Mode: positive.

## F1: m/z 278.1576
70.0655 27 C4H8N+
72.0812 27 C4H10N+
84.0809 38 C5H10N+ (C7H14O6 lost)
86.0965 61 C5H12N+ (C7H12O6 lost)
149.0234 91 C8H5O3+ (C4H19NO3 lost)
200.1281 42 C10H18NO3+ (C2H6O3 lost)
204.0442 61
242.1391 100 C12H20NO4+ (2 H2O lost)
260.1489 73 C12H22NO5+ (H2O lost)
261.1519 25
Result: Ion C12H24NO6+, likely [M+H]+ of C12H23NO6; structure open. (p = 0.82). RT 1.4 min.

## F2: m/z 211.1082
72.0811 20 C4H10N+ (C6H5NO3 lost)
84.0809 12 C5H10N+ (C5H5NO3 lost)
89.0599 15 C4H9O2+ (C6H6N2O lost)
105.0336 56 C7H5O+ (C3H10N2O2 lost)
122.0966 22 C8H12N+ (C2H3NO3 lost)
149.0599 100 C9H9O2+ (CH6N2O lost)
150.0637 11
152.0067 13
182.0452 32
211.1096 14 precursor
Result: Tentative composition C10H15N2O3+. (p = 0.84). RT 1.5 min.

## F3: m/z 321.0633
70.0655 9 C4H8N+
72.0811 30 C4H10N+
86.0966 13 C5H12N+
120.0808 48 C8H10N+
159.0280 100 C5H4N4NaO+ (C6H10O3S lost)
219.1494 20
221.0486 6 C9H9N4OS+ (C2H5NaO3 lost)
223.1082 14
225.1211 9
321.0629 7 precursor
Result: Tentatively 5'-Methylthioinosine, CSCC1OC(n2cnc3c(=O)[nH]cnc32)C(O)C1O or a related isomer (C11H14N4O4S, [M+Na]+). (p = 0.56). RT 1.5 min.
Possible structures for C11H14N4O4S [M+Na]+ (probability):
- 5'-Methylthioinosine, CSCC1OC(n2cnc3c(=O)[nH]cnc32)C(O)C1O 0.24
- CC1(n2cnc3c(=O)[nH]cnc32)OC(CO)C(O)C1S 0.06
- not listed 0.70

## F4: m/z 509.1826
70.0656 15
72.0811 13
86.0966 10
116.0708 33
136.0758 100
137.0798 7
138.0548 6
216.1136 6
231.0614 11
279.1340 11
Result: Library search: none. Formula: undetermined. Small ions: 116.0708 C5H10NO2+, 86.0966 C5H12N+, 72.0811 C4H10N+, 70.0656 C4H8N+. RT 1.6 min.

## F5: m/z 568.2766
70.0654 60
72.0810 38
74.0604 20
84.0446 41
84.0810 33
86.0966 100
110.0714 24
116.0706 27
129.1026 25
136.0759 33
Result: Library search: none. Formula: undetermined. Small ions: 116.0706 C5H10NO2+, 86.0966 C5H12N+, 84.0810 C5H10N+, 84.0446 C4H6NO+, 74.0604 C3H8NO+, 72.0810 C4H10N+, 70.0654 C4H8N+. RT 1.8 min.

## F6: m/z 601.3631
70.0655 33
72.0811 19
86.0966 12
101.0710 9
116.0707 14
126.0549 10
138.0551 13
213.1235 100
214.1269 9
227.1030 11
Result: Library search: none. Formula: undetermined. Small ions: 116.0707 C5H10NO2+, 101.0710 C4H9N2O+, 86.0966 C5H12N+, 72.0811 C4H10N+, 70.0655 C4H8N+. RT 1.9 min.

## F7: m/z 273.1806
100.0758 4 C5H10NO+ (C8H15NO3 lost)
202.0614 5
210.1492 4 C12H20NO2+ (CH5NO2 lost)
211.1310 4
219.1499 8 C13H19N2O+ (3 H2O lost)
237.1610 5 C13H21N2O2+ (2 H2O lost)
246.0507 4
255.1135 4
255.1705 14 C13H23N2O3+ (H2O lost)
273.1810 100 precursor
Result: Ion C13H25N2O4+, likely [M+H]+ of C13H24N2O4; structure open. (p = 0.85). RT 2.0 min.

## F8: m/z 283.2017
82.0654 54 C5H8N+
84.0810 64 C5H10N+ (C10H17NO3 lost)
86.0965 19 C5H12N+ (C10H15NO3 lost)
89.0599 100
130.0861 17 C6H12NO2+ (C9H15NO lost)
133.0861 43
237.1963 33 C14H25N2O+ (CH2O2 lost)
239.1254 17
239.1497 18
283.2010 55 precursor
Result: Ion formula C15H27N2O3+; adduct and structure open. Likely class: Carboxylic acids and derivatives. This scan alone may not settle the call. (p = 0.96). RT 2.2 min.

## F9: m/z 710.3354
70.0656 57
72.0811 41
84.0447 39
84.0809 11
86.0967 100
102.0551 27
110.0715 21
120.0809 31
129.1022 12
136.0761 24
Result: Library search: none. Tentative formulas, best first: C30H52N3O16+ (score 0.14, explains 97%). Small ions: 136.0761 C8H10NO+, 120.0809 C8H10N+, 102.0551 C4H8NO2+, 86.0967 C5H12N+, 84.0809 C5H10N+, 84.0447 C4H6NO+, 72.0811 C4H10N+, 70.0656 C4H8N+. RT 2.3 min.

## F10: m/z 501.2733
70.0655 42 C4H8N+
72.0810 28 C4H10N+
84.0809 20 C5H10N+
86.0966 90 C5H12N+
110.0714 9 C5H8N3+
120.0807 21 C8H10N+
126.0220 14
140.0682 100
143.1185 7 C7H15N2O+
501.2690 62 precursor
Result: Tentative composition C26H37N4O6+. The call may need more than this one scan. (p = 0.58). RT 2.9 min.
Possible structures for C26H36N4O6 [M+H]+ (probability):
- CCC(C)C(NC(=O)C1CCCN1C(=O)C(Cc1ccccc1)NC(=O)C1CCCN1C=O)C(=O)O (in silico) 0.08
- CC(C)CC(NC(=O)C1CCCN1C(=O)C(Cc1ccccc1)NC(=O)C1CCCN1C=O)C(=O)O (in silico) 0.04
- not listed 0.88

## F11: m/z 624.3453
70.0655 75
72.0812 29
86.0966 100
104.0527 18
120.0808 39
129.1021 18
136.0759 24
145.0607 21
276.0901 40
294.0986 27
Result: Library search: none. Formula: undetermined. Small ions: 145.0607 C5H9N2O3+, 120.0808 C8H10N+, 86.0966 C5H12N+, 72.0812 C4H10N+, 70.0655 C4H8N+. RT 2.9 min.

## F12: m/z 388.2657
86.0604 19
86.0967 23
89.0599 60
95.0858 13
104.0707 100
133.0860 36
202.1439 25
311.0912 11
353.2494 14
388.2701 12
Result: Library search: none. Formula: undetermined. Small ions: 104.0707 C4H10NO2+, 95.0858 C7H11+, 89.0599 C4H9O2+, 86.0967 C5H12N+, 86.0604 C4H8NO+. RT 3.0 min.

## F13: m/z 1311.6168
69.0339 12 C4H5O+
85.0286 58 C4H5O2+
97.0285 78 C5H5O2+
109.0286 49 C6H5O2+
127.0392 74 C6H7O3+
141.0180 41 C6H5O4+
145.0499 100 C6H9O4+
187.0603 18 C8H11O5+
205.0709 87 C8H13O6+
421.3467 12 C30H45O+
Result: Ion C61H99O30+, likely [M+H]+ of C61H98O30; structure open. (p = 0.90). RT 3.1 min.

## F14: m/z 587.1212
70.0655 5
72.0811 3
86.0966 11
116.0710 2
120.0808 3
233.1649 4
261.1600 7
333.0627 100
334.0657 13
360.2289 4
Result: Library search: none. Tentative formulas, best first: C19H27N2O19+ (score 0.18, explains 95%). Small ions: 86.0966 C5H12N+, 70.0655 C4H8N+. RT 3.1 min.

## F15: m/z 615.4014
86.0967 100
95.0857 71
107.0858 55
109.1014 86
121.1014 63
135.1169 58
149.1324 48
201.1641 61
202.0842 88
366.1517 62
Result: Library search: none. Tentative formulas, best first: C35H55N2O7+ (score 0.13, explains 95%). Small ions: 149.1324 C11H17+, 135.1169 C10H15+, 121.1014 C9H13+, 109.1014 C8H13+, 107.0858 C8H11+, 95.0857 C7H11+, 86.0967 C5H12N+. RT 3.3 min.

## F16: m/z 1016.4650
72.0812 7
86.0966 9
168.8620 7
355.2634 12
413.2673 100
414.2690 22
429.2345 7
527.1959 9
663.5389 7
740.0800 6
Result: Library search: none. Formula: undetermined. Small ions: 86.0966 C5H12N+, 72.0812 C4H10N+. RT 3.8 min.

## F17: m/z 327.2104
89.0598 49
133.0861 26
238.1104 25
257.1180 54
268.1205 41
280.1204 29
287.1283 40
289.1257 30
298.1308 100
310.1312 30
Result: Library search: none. Formula: undetermined. Small ions: 89.0598 C4H9O2+. RT 4.2 min.

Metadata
Sample origin: Mus musculus
MS platform: Q Exactive
Study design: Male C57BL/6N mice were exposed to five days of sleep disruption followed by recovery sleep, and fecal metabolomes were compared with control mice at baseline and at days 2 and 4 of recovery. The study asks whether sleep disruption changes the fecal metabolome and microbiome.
Strain: C57BL/6N
Material: feces
Method: C18 UHPLC, Q Exactive, positive mode
Data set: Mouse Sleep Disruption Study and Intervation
Tags: Sleep Disruption
